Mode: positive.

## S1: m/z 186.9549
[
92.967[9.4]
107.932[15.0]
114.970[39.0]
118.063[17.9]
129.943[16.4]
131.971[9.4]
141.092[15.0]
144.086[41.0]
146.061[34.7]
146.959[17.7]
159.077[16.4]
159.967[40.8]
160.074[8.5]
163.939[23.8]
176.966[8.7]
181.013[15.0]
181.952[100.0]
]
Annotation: Reads as inorganic or metal-containing ion. A better scan would help confirm this. Elutes at 46 s.

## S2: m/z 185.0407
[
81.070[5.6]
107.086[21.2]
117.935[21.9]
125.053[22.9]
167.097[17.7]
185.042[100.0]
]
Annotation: No formula scored well. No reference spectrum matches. Elutes at 52 s.

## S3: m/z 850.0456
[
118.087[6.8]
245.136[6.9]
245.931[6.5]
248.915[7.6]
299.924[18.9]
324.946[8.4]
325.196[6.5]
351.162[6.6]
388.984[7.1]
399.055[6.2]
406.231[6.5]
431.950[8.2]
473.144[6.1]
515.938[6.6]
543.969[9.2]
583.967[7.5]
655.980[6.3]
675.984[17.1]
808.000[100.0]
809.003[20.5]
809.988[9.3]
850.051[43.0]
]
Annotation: Neutral losses: C3H6 to 808.000. By mass alone: 118.087 C5H12NO2+. No formula scored well. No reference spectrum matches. Elutes at 193 s.

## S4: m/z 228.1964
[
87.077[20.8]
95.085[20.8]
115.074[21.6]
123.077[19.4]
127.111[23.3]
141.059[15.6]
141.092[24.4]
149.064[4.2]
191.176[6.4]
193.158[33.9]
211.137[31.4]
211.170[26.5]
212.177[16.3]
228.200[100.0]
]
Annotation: Neutral losses: NH3 to 211.170, H2O + NH3 to 193.158. No formula scored well. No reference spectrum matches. Elutes at 267 s.

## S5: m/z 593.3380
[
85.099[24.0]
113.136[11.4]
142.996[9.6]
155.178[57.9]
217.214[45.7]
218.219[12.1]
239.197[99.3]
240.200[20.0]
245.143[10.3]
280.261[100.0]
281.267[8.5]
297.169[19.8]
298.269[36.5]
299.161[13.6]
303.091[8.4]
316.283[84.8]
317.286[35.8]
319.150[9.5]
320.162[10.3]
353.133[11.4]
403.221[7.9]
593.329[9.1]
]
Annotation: Best ion formula, uncertain: C26H57O10S2+. This ion alone may not settle the call. Much of the strong signal is not assigned to this ion. Elutes at 303 s.

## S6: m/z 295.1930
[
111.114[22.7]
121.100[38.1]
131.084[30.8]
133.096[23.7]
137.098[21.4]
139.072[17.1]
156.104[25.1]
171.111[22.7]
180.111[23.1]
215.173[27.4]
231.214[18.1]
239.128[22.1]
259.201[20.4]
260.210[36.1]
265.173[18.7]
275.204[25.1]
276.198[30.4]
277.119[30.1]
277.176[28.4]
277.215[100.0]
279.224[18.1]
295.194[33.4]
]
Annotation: Best ion formula, uncertain: C14H31O4S+. This ion alone may not settle the call. Much of the strong signal is not assigned to this ion. Elutes at 321 s.

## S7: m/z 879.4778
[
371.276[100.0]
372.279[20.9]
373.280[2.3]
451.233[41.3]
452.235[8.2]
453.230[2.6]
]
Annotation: Best ion formula, uncertain: C38H80NaO16S2+. Elutes at 335 s.
Chance of each structure for C19H40O8S [2M+Na]+: CCCCCCCCCCCOCCOCCOCCOCCOS(=O)(=O)O: 0.30; not listed: 0.70

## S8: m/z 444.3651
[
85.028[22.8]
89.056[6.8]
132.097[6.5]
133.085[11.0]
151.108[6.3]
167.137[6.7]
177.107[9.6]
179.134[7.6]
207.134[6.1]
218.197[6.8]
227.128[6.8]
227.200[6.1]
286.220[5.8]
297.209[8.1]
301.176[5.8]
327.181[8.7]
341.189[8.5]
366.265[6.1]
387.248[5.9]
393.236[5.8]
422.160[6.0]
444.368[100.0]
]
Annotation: Best ion formula, uncertain: C25H50NO5+. A better scan would help confirm this. Elutes at 375 s.

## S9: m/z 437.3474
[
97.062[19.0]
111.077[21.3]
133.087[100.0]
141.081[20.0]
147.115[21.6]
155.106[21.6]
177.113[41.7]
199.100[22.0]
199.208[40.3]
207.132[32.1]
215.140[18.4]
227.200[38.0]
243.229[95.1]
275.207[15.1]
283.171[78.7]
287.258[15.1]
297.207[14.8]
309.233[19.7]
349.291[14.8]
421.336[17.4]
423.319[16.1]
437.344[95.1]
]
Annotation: Best ion formula, uncertain: C23H49O7+. Much of the strong signal is not assigned to this ion. Elutes at 381 s.

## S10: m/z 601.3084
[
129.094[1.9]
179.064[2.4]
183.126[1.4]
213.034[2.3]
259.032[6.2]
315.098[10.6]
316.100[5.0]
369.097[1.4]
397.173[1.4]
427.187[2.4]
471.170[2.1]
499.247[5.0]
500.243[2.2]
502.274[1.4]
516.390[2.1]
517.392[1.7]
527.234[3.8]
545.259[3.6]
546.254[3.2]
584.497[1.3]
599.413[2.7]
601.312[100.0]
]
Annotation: The ion is C28H51NaO10P+. A better scan would help confirm this. Elutes at 450 s.

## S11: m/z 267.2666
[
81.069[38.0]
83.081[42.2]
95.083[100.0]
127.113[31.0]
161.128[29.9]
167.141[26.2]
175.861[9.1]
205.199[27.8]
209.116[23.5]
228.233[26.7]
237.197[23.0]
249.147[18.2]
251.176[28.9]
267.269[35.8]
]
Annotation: The ion is C18H35O+. A better scan would help confirm this. Elutes at 495 s.

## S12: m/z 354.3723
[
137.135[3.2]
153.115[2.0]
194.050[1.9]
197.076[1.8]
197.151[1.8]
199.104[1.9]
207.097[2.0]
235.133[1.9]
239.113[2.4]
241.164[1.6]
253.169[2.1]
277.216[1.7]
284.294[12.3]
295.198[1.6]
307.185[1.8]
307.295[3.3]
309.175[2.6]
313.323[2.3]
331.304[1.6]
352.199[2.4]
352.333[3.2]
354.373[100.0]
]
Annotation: Best ion formula, uncertain: C23H48NO+. Elutes at 522 s.

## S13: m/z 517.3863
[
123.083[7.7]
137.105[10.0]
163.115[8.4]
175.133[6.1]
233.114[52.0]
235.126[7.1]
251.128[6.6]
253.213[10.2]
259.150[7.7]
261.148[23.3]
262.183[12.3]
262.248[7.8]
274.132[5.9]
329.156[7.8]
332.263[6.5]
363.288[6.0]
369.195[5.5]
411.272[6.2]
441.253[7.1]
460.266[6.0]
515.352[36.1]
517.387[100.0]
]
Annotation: The ion is C30H54NaO5+. A better scan would help confirm this. Elutes at 530 s.

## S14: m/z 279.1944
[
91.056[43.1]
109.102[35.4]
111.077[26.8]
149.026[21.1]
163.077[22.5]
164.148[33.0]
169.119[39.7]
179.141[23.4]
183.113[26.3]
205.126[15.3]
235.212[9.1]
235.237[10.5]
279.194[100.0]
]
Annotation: The ion is C17H27O3+. A better scan would help confirm this. Elutes at 540 s.

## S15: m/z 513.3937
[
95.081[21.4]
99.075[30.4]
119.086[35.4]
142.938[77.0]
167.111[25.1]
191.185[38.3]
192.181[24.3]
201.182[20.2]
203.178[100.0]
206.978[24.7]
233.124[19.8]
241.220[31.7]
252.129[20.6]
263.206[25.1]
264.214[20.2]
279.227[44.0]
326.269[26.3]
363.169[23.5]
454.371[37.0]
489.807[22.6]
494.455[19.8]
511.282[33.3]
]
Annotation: The ion is C33H53O4+. A better scan would help confirm this. Much of the strong signal is not assigned to this ion. Elutes at 541 s.

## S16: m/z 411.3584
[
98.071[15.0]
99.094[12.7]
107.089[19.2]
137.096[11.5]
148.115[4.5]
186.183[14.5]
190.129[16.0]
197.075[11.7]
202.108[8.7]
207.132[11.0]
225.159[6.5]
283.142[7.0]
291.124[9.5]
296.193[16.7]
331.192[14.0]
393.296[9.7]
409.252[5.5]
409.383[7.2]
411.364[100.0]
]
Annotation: Best ion formula, uncertain: C29H47O+. A better scan would help confirm this. Elutes at 580 s.

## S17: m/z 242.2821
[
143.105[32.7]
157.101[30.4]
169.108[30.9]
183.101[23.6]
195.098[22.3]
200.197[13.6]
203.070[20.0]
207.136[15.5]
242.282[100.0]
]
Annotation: The ion is C16H36N+. A better scan would help confirm this. Much of the strong signal is not assigned to this ion. Elutes at 582 s.

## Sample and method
Organism or sample type: Homo sapiens
Instrument: maXis
Preparation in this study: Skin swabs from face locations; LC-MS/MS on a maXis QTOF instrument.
Treatment: Colgate facial cleanser
Time: day 1, 0 hours after first use
Material: facial skin swab
Project: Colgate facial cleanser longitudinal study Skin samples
